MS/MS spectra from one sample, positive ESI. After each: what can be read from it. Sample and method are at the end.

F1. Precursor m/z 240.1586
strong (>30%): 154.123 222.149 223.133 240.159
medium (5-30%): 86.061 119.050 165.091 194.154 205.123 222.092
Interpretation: Mass differences fit NH3 to 223.133, H2O to 222.149, H2O + NH3 to 205.123, CH2O2 to 194.154. Small ions: 86.061 C4H8NO+. No formula scored well. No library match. It comes off at 3.9 min.

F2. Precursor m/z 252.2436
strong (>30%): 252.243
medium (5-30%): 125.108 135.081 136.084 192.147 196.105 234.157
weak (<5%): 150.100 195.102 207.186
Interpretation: Ion C15H30N3+, likely [M+H]+ of C15H29N3; structure open. It comes off at 4.0 min.

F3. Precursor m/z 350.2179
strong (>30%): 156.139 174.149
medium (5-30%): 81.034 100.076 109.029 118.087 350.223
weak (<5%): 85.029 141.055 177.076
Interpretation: Formula candidates: C16H32NO7+, score 0.89. Assuming C16H32NO7+: assigned ions: 174.149 C9H20NO2+, 156.139 C9H18NO+, 109.029 C6H5O2+, 81.034 C5H5O+. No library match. It comes off at 3.9 min.

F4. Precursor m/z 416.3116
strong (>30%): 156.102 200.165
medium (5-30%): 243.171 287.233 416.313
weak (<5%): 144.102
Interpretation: Formula candidates: C21H42N3O5+, score 0.58. If right, neutral C21H41N3O5, [M+H]+. Assuming C21H42N3O5+: fragment formulas: 287.233 C15H31N2O3+, 243.171 C12H23N2O3+, 200.165 C11H22NO2+, 156.102 C8H14NO2+. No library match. It comes off at 4.1 min.

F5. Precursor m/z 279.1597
strong (>30%): 81.071 [C6H9+ (C8H15NaO4 lost)] 83.050 [C5H7O+ (C9H17NaO3 lost)] 93.070 [C7H9+ (C7H15NaO4 lost)] 121.065 [C8H9O+ (C6H15NaO3 lost)] 135.081 [C9H11O+ (C5H13NaO3 lost)] 139.075 [C8H11O2+ (C6H13NaO2 lost)] 219.138 243.138 261.148 [C14H22NaO3+ (H2O lost)] 279.159 [C14H24NaO4+ precursor]
Interpretation: Ion formula probably C14H24NaO4+. It comes off at 4.0 min.

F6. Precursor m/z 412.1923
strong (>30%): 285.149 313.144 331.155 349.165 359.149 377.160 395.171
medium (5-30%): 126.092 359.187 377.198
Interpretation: Small ions: 126.092 C7H12NO+. No formula scored well. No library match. It comes off at 3.9 min.

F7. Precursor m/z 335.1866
strong (>30%): 99.045 [C5H7O2+] 107.086 [C8H11+] 135.081 [C9H11O+] 145.102 [C11H13+ (C8H14O5 lost)] 149.096 [C10H13O+ (C9H14O4 lost)] 271.171 [C18H23O2+ (CH2O2 + H2O lost)] 299.167 317.178 335.185 [C19H27O5+ precursor]
medium (5-30%): 95.086 [C7H11+]
Interpretation: Composition C19H27O5+; not identified further. It comes off at 4.0 min.

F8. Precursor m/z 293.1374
strong (>30%): 95.086 [C7H11+ (C9H10O5 lost)] 101.060 [C5H9O2+ (C11H12O3 lost)] 105.070 [C8H9+ (C8H12O5 lost)] 119.086 [C9H11+ (C7H10O5 lost)] 123.081 [C8H11O+ (C8H10O4 lost)] 145.101 [C11H13+ (C5H8O5 lost)] 229.122 [C15H17O2+ (CH2O2 + H2O lost)] 275.164 275.211 293.138 [C16H21O5+ precursor]
Interpretation: Ion formula probably C16H21O5+. It comes off at 4.0 min.

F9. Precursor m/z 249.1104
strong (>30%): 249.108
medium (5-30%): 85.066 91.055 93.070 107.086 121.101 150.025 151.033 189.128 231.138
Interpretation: Small ions: 121.101 C9H13+, 107.086 C8H11+, 93.070 C7H9+, 91.055 C7H7+, 85.066 C5H9O+. Often a marker: 91.055 (benzyl or tropylium); isomers are possible. No formula scored well. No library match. It comes off at 4.2 min.

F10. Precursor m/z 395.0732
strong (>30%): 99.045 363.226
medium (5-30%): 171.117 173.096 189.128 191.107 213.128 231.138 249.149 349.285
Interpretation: Small ions: 171.117 C13H15+, 99.045 C5H7O2+. No formula scored well. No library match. It comes off at 3.9 min.

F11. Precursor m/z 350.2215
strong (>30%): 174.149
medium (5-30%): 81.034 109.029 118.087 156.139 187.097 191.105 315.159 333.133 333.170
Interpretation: Small ions: 118.087 C5H12NO2+, 109.029 C6H5O2+, 81.034 C5H5O+. No formula scored well. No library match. It comes off at 3.9 min.

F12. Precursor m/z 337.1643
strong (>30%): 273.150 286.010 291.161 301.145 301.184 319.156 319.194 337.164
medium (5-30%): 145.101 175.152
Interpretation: Mass differences fit H2O to 319.156, 2 H2O to 301.145, CH2O2 to 291.161, CH2O2 + H2O to 273.150. Small ions: 145.101 C11H13+. No formula scored well. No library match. It comes off at 4.0 min.

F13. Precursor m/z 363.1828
strong (>30%): 156.139 230.158 299.166 [C19H23O3+ (CH2O2 + H2O lost)] 327.161 [C20H23O4+ (2 H2O lost)] 345.172 [C20H25O5+ (H2O lost)] 363.181 [C20H27O6+ precursor]
medium (5-30%): 133.101 [C10H13+] 171.117 [C13H15+ (C7H12O6 lost)] 185.112 257.153
Interpretation: Ion formula probably C20H27O6+. It comes off at 3.9 min.

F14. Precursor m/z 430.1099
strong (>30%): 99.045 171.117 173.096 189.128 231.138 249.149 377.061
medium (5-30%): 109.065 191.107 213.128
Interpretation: Small ions: 171.117 C13H15+, 109.065 C7H9O+, 99.045 C5H7O2+. Formula candidates: C17H24N3O6S2+, score 0.14. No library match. It comes off at 4.0 min.

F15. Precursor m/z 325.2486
strong (>30%): 154.123 [C9H16NO+ (C9H17NO2 lost)] 171.149 [C9H19N2O+ (C9H14O2 lost)] 273.185
medium (5-30%): 93.070 [C7H9+] 109.102 [C8H13+] 133.101 [C10H13+ (C8H20N2O3 lost)] 255.175 272.201 [C18H26NO+ (2 H2O + NH3 lost)] 290.212 [C18H28NO2+ (H2O + NH3 lost)] 325.249 [C18H33N2O3+ precursor]
Interpretation: Ion C18H33N2O3+, likely [M+H]+ of C18H32N2O3; structure open. A better scan would help confirm this. It comes off at 4.2 min.

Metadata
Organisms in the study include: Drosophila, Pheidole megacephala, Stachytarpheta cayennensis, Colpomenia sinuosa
Mass spectrometer: Q Exactive
Preparation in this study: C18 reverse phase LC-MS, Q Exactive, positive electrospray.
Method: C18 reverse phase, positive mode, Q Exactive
Latitude and longitude as deposited: 21.64 N, 158.07 W
Material: seawater dissolved organic matter
Extract: methanol (100%)
Title: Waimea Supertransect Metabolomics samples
